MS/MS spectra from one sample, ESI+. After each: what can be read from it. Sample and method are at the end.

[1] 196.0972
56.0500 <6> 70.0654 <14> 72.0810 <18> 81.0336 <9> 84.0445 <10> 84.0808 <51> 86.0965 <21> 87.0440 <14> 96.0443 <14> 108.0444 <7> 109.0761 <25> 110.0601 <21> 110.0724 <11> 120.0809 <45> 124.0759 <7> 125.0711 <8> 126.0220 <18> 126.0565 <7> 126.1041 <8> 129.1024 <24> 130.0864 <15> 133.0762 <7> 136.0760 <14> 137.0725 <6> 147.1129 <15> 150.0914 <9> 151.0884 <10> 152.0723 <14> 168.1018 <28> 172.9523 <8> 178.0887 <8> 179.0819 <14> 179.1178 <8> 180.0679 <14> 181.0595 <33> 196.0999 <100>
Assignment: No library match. No formula scored well. Losses from the precursor: CO to 168.1018, CH2O2 to 150.0914, C2H4O2 to 136.0760. By mass alone: 120.0809 C8H10N+, 87.0440 C4H7O2+, 86.0965 C5H12N+, 84.0808 C5H10N+, 84.0445 C4H6NO+, 72.0810 C4H10N+, 70.0654 C4H8N+, 56.0500 C3H6N+. Often a marker: 120.0809 (phenylalanine immonium), 86.0965 (leucine or isoleucine immonium), 84.0808 (lysine or pipecolate immonium); isomers are possible. tR 32 s.

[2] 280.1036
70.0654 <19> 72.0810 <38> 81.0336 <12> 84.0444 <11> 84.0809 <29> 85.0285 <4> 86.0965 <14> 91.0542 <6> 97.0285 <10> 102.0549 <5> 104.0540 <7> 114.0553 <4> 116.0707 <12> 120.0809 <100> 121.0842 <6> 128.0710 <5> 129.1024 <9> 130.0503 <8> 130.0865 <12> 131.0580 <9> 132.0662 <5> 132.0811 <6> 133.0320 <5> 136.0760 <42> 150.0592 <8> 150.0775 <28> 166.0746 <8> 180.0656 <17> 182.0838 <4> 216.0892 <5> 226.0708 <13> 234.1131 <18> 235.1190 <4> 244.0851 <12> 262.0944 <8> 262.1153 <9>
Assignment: Tentative composition C10H18NO8+. tR 35 s.
Peaks: 262.0944: C10H16NO7+ (H2O lost); 226.0708: C10H12NO5+ (3 H2O lost); 180.0656: C9H10NO3+; 150.0775: C5H12NO4+; 136.0760: C8H10NO+; 132.0811: C9H10N+; 132.0662: C5H10NO3+; 130.0865: C6H12NO2+; 130.0503: C5H8NO3+; 128.0710: C6H10NO2+; 120.0809: C8H10N+; 116.0707: C5H10NO2+; 114.0553: C5H8NO2+; 102.0549: C4H8NO2+; 97.0285: C5H5O2+; 91.0542: C7H7+; 86.0965: C5H12N+; 85.0285: C4H5O2+; 84.0809: C5H10N+; 84.0444: C4H6NO+; 81.0336: C5H5O+; 72.0810: C4H10N+; 70.0654: C4H8N+

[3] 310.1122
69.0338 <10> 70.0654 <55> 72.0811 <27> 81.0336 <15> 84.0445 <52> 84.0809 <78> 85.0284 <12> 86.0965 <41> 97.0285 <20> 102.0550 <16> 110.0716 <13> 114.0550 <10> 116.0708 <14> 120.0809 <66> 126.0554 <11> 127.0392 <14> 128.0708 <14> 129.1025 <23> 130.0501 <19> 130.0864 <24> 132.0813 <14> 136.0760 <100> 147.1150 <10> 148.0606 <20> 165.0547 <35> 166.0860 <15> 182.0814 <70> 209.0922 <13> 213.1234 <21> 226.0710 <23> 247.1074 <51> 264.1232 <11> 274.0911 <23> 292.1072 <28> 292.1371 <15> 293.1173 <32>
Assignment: Tentative composition C11H20NO9+. tR 35 s.
Peaks: 274.0911: C11H16NO7+ (2 H2O lost); 226.0710: C10H12NO5+ (CH8O4 lost); 182.0814: C9H12NO3+; 166.0860: C9H12NO2+; 165.0547: C9H9O3+; 148.0606: C5H10NO4+; 136.0760: C8H10NO+; 132.0813: C9H10N+; 130.0864: C6H12NO2+; 130.0501: C5H8NO3+; 128.0708: C6H10NO2+; 127.0392: C6H7O3+; 126.0554: C6H8NO2+; 120.0809: C8H10N+; 116.0708: C5H10NO2+; 114.0550: C5H8NO2+; 102.0550: C4H8NO2+; 97.0285: C5H5O2+; 86.0965: C5H12N+; 85.0284: C4H5O2+; 84.0809: C5H10N+; 84.0445: C4H6NO+; 81.0336: C5H5O+; 72.0811: C4H10N+; 70.0654: C4H8N+; 69.0338: C4H5O+
Structure candidates for C11H19NO9 [M+H]+, most likely first: O=C(O)CCC(NCC(=O)C(O)C(O)C(O)CO)C(=O)O, p=0.10; other, p=0.90

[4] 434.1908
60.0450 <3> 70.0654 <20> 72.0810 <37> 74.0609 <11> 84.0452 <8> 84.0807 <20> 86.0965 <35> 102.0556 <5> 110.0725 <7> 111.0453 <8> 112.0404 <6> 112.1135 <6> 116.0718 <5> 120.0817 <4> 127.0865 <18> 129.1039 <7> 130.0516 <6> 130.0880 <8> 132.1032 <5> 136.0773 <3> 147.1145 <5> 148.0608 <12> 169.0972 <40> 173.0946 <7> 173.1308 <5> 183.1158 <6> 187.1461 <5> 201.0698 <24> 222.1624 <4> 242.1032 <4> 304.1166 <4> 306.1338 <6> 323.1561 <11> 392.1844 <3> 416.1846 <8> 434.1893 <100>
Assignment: Tentative composition C17H32N5O4S2+. This scan alone may not settle the call. tR 43 s.
Peaks: 434.1893: C17H32N5O4S2+ (precursor); 242.1032: C12H20NS2+; 222.1624: C9H24N3OS+; 183.1158: C14H15+; 169.0972: C8H13N2O2+; 132.1032: C6H14NO2+; 127.0865: C6H11N2O+; 120.0817: C8H10N+; 116.0718: C5H10NO2+; 112.1135: C7H14N+; 112.0404: C5H6NO2+; 111.0453: C6H7O2+; 102.0556: C4H8NO2+; 86.0965: C5H12N+; 84.0807: C5H10N+; 84.0452: C4H6NO+; 74.0609: C3H8NO+; 72.0810: C4H10N+; 70.0654: C4H8N+; 60.0450: C2H6NO+

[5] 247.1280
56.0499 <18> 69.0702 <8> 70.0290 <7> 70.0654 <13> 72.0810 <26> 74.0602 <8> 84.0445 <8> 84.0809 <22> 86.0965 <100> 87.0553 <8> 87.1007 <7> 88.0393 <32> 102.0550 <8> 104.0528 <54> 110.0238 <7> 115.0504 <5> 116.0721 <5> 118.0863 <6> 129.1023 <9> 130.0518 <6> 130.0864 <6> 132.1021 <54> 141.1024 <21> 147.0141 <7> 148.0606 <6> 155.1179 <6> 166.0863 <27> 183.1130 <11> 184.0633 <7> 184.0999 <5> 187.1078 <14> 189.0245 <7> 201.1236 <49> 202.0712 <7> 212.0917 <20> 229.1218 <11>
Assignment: Tentatively Asp-Ile, CCC(C)C(NC(=O)C(N)CC(=O)O)C(=O)O or a related isomer (C10H18N2O5, [M+H]+). Class: Carboxylic acids and derivatives. tR 44 s.
Peaks: 212.0917: C10H14NO4+ (H2O + NH3 lost); 202.0712: C8H12NO5+ (C2H7N lost); 201.1236: C9H17N2O3+ (CH2O2 lost); 187.1078: C8H15N2O3+ (C2H4O2 lost); 183.1130: C9H15N2O2+ (CH2O2 + H2O lost); 166.0863: C9H12NO2+ (CH7NO3 lost); 155.1179: C8H15N2O+ (C2H4O4 lost); 148.0606: C5H10NO4+ (C5H9NO lost); 141.1024: C7H13N2O+; 132.1021: C6H14NO2+; 130.0864: C6H12NO2+; 129.1023: C6H13N2O+; 118.0863: C5H12NO2+; 115.0504: C4H7N2O2+; 110.0238: C5H4NO2+; 102.0550: C4H8NO2+; 88.0393: C3H6NO2+; 87.0553: C3H7N2O+; 86.0965: C5H12N+; 84.0809: C5H10N+; 84.0445: C4H6NO+; 74.0602: C3H8NO+; 72.0810: C4H10N+; 70.0654: C4H8N+; 70.0290: C3H4NO+; 69.0702: C5H9+; 56.0499: C3H6N+
Structure candidates for C10H18N2O5 [M+H]+, most likely first: Asp-Ile, CCC(C)C(NC(=O)C(N)CC(=O)O)C(=O)O, p=0.61; aspartylleucine, CC(C)CC(NC(=O)C(N)CC(=O)O)C(=O)O, p=0.11; other, p=0.28

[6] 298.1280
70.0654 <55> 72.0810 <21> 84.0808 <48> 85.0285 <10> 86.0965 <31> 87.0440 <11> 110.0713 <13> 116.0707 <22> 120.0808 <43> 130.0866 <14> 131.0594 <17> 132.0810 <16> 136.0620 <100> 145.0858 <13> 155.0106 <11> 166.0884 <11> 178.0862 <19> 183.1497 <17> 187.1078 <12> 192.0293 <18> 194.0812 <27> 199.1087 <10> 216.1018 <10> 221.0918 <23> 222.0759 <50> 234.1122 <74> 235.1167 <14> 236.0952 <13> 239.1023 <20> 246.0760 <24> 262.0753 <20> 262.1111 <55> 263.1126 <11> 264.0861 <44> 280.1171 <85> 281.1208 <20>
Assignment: C14H20NO6+; most likely C14H19NO6 as [M+H]+. No structure assigned. tR 45 s.
Peaks: 280.1171: C14H18NO5+ (H2O lost); 264.0861: C13H14NO5+ (CH6O lost); 246.0760: C13H12NO4+ (CH8O2 lost); 234.1122: C13H16NO3+ (CH2O2 + H2O lost); 222.0759: C11H12NO4+ (C3H8O2 lost); 216.1018: C13H14NO2+ (CH6O4 lost); 194.0812: C10H12NO3+; 178.0862: C10H12NO2+; 145.0858: C7H13O3+; 132.0810: C9H10N+; 130.0866: C6H12NO2+; 120.0808: C8H10N+; 116.0707: C5H10NO2+; 87.0440: C4H7O2+; 86.0965: C5H12N+; 85.0285: C4H5O2+; 84.0808: C5H10N+; 72.0810: C4H10N+; 70.0654: C4H8N+
Structure candidates for C14H19NO6 [M+H]+, most likely first: O=C(O)C(Cc1ccccc1)NCC(=O)C(O)C(O)CO, p=0.30; O=C(O)C(Cc1ccccc1)NCC1(O)OCC(O)C1O, p=0.12; other, p=0.58

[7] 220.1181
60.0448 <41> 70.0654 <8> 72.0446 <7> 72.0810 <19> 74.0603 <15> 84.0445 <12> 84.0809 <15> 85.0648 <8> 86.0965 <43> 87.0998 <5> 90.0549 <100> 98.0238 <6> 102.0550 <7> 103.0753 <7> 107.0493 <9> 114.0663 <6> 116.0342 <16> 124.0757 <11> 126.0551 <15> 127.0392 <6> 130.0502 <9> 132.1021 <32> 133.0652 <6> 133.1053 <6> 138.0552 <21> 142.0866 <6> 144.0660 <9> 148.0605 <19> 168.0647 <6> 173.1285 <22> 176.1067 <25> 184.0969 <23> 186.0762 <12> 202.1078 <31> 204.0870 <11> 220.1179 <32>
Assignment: Tentatively pantothenic acid, CC(C)(CO)C(O)C(=O)NCCC(=O)O (C9H17NO5, [M+H]+). tR 45 s.
Peaks: 220.1179: C9H18NO5+ (precursor); 204.0870: C8H14NO5+ (CH4 lost); 202.1078: C9H16NO4+ (H2O lost); 186.0762: C8H12NO4+ (CH6O lost); 184.0969: C9H14NO3+ (2 H2O lost); 168.0647: C8H10NO3+ (CH8O2 lost); 148.0605: C5H10NO4+ (C4H8O lost); 144.0660: C6H10NO3+ (C3H8O2 lost); 142.0866: C7H12NO2+ (C2H6O3 lost); 138.0552: C7H8NO2+ (C2H10O3 lost); 132.1021: C6H14NO2+ (C3H4O3 lost); 130.0502: C5H8NO3+ (C4H10O2 lost); 127.0392: C6H7O3+ (C3H11NO2 lost); 126.0551: C6H8NO2+ (C3H10O3 lost); 124.0757: C7H10NO+ (C2H8O4 lost); 116.0342: C4H6NO3+; 107.0493: C7H7O+; 103.0753: C5H11O2+; 102.0550: C4H8NO2+; 98.0238: C4H4NO2+; 90.0549: C3H8NO2+; 86.0965: C5H12N+; 85.0648: C5H9O+; 84.0809: C5H10N+; 84.0445: C4H6NO+; 74.0603: C3H8NO+; 72.0810: C4H10N+; 72.0446: C3H6NO+; 70.0654: C4H8N+; 60.0448: C2H6NO+
Structure candidates for C9H17NO5 [M+H]+, most likely first: pantothenic acid, CC(C)(CO)C(O)C(=O)NCCC(=O)O, p=0.56; other, p=0.44

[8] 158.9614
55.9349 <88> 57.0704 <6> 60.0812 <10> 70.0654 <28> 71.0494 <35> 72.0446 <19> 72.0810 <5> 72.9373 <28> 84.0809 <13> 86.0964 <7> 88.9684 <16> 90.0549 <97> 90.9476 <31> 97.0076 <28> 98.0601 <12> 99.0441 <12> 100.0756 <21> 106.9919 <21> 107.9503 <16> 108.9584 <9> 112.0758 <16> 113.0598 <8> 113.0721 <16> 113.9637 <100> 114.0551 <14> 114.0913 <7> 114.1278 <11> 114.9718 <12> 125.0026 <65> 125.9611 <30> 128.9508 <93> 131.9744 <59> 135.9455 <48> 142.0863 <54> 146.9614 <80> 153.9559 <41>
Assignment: Likely iron adduct ion: FeC3H5NO3+. tR 50 s.

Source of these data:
Source: Mus musculus
Mass spectrometer: Q-Exactive
Preparation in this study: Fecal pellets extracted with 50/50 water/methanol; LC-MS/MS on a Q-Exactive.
Dose: 6 weeks
Material: feces
Extract: 50/50 water/methanol
Genotype: LDLR knockout
Time: collection 1
Medium: high-fat diet
Treatment: room air control
Cage: 8
Latitude and longitude as deposited: 32.84 N, 117.26 W
Setting: On counter
Title: Mouse Fecal Metabolites
Repository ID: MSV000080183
